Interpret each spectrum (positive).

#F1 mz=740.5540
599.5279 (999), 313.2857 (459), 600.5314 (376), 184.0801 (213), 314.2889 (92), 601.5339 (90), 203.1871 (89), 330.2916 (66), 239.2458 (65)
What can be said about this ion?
C42H79NO7P+; most likely C42H78NO7P as [M+H]+. No structure assigned. Confidence 0.80. Retention 724 s.
Fragment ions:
m/z 313.2857 C23H37+

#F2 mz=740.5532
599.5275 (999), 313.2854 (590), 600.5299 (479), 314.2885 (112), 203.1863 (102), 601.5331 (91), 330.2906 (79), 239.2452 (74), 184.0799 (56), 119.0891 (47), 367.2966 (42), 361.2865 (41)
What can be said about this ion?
C42H79NO7P+; most likely C42H78NO7P as [M+H]+. No structure assigned. A better scan would help confirm this. Confidence 0.75. Retention 725 s.
Fragment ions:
m/z 313.2854 C23H37+

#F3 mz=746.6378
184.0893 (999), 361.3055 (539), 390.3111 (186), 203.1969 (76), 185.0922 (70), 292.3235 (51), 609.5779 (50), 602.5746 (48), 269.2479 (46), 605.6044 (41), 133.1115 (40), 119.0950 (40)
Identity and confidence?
Ranked ion formulas (unconfirmed): C43H89NO6P+, score 0.22. Retention 755 s.

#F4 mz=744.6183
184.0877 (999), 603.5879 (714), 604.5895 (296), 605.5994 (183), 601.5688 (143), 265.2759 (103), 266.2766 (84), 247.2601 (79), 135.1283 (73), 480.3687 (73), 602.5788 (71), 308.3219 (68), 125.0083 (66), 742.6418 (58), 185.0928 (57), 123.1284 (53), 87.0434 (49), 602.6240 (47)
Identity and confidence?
Ranked ion formulas (unconfirmed): C46H82NO6+, score 0.09. Retention 773 s.

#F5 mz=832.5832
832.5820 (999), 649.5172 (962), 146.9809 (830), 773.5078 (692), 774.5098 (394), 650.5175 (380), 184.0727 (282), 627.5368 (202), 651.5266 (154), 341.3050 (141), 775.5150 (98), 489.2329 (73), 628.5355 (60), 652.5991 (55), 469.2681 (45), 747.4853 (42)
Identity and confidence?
Best ion formula, uncertain: C46H84NNaO8P+. Class: Glycerophospholipids. Confidence 0.61. Retention 977 s.
Fragment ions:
m/z 146.9809 C2H5NaO4P+
m/z 341.3050 C21H41O3+
m/z 489.2329 C25H39NaO6P+
m/z 747.4853 C41H73NaO8P+ (C5H11N lost)
m/z 773.5078 C43H75NaO8P+ (C3H9N lost)
m/z 832.5820 precursor

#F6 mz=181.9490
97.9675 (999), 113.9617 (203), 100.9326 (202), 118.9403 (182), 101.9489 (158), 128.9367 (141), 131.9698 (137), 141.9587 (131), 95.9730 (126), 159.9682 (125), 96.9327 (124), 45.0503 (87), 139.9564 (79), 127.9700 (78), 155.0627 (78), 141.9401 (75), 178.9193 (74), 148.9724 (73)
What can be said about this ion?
Likely inorganic or metal-containing ion. A better scan would help confirm this. Confidence 0.77. Retention 1006 s.

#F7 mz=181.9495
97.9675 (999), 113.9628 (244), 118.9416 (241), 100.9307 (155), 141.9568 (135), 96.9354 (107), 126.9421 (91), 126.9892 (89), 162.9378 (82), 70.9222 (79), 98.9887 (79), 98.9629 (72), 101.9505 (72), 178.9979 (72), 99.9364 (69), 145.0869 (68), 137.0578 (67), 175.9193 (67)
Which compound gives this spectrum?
Likely inorganic or metal-containing ion. A better scan would help confirm this. Confidence 0.78. Retention 1007 s.

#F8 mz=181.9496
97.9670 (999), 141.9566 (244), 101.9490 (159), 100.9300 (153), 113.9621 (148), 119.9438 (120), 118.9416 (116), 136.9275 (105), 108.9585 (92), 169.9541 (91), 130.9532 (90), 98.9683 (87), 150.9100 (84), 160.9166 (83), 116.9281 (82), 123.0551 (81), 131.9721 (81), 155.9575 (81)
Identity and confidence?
Likely inorganic or metal-containing ion. A better scan would help confirm this. Confidence 0.78. Retention 1010 s.

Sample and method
Organism or sample type: Homo sapiens
Mass spectrometer: maXis
Study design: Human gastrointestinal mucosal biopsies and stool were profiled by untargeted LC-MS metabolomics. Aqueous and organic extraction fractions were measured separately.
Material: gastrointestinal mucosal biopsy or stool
Method: organic extract, maXis
Dataset: Human dataset
